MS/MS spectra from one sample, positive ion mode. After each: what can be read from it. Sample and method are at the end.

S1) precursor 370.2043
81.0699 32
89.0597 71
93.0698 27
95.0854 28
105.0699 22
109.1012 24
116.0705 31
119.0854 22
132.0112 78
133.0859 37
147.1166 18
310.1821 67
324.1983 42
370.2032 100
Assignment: Neutral losses: CH2O2 to 324.1983. Ion formula probably C19H32NO4S+. This scan alone may not settle the call. Observed at 5.1 min.

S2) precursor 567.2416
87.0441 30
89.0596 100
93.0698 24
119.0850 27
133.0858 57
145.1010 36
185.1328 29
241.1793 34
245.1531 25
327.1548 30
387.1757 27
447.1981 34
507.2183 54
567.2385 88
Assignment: Ion formula probably C26H40NaO12+. Observed at 5.1 min.

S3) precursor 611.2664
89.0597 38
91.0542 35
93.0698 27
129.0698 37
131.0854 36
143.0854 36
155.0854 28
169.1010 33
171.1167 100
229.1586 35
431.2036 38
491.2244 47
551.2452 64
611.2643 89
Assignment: Neutral losses: C2H4O2 to 551.2452, C6H12O6 to 431.2036. Ion formula probably C28H44NaO13+. Observed at 5.0 min.

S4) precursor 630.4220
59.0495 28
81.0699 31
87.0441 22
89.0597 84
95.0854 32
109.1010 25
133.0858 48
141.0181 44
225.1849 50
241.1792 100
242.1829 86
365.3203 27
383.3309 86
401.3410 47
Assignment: Ion formula probably C33H60NO10+. This scan alone may not settle the call. Observed at 5.1 min.

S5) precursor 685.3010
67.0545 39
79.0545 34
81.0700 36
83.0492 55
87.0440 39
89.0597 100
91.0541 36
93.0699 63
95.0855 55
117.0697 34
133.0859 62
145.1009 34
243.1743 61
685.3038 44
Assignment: By mass alone: 95.0855 C7H11+, 93.0699 C7H9+, 91.0541 C7H7+, 89.0597 C4H9O2+, 87.0440 C4H7O2+, 83.0492 C5H7O+, 81.0700 C6H9+, 67.0545 C5H7+. Possible markers: 91.0541 (benzyl or tropylium), 89.0597 (polyethylene glycol unit). Candidate ion formulas, none certain: C28H49N2O17+ (score 0.51, explains 100%); C40H45O10+ (score 0.16, explains 100%). Observed at 5.1 min.

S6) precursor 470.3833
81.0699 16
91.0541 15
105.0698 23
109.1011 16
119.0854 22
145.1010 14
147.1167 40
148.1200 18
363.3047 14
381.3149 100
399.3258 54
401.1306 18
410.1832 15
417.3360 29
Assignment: Ion C27H52NO5+, likely [M+NH4]+ of C27H48O5; structure open. Class: Steroids and steroid derivatives. Observed at 5.0 min.
Chance of each structure for C27H48O5 [M+NH4]+: 5beta-Bufol, CC(CCCC(C)(O)CO)C1CCC2C3C(O)CC4CC(O)CCC4(C)C3CC(O)C12C: 0.26; 5b-Cholestane-3a,7a,12a,24,25-pentol, CC(CCC(O)C(C)(C)O)C1CCC2C3C(O)CC4CC(O)CCC4(C)C3CC(O)C12C: 0.07; 5b-Cholestane-3a,7a,12a,23R,25-pentol, CC(CC(O)CC(C)(C)O)C1CCC2C3C(O)CC4CC(O)CCC4(C)C3CC(O)C12C: 0.04; something else: 0.63

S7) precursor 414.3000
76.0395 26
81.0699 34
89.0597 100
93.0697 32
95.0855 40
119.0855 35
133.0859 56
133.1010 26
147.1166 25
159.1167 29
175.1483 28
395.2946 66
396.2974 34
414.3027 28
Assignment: Ion formula probably C26H40NO3+. May be an in-source fragment. Observed at 5.0 min.

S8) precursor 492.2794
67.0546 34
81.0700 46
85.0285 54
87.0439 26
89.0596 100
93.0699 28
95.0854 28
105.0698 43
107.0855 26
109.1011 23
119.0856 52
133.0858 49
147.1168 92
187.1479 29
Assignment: Ion C23H42NO10+, likely [M+NH4]+ of C23H38O10; structure open. This scan alone may not settle the call. Observed at 5.1 min.

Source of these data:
Species: Homo sapiens
Acquired on: Q Exactive
Study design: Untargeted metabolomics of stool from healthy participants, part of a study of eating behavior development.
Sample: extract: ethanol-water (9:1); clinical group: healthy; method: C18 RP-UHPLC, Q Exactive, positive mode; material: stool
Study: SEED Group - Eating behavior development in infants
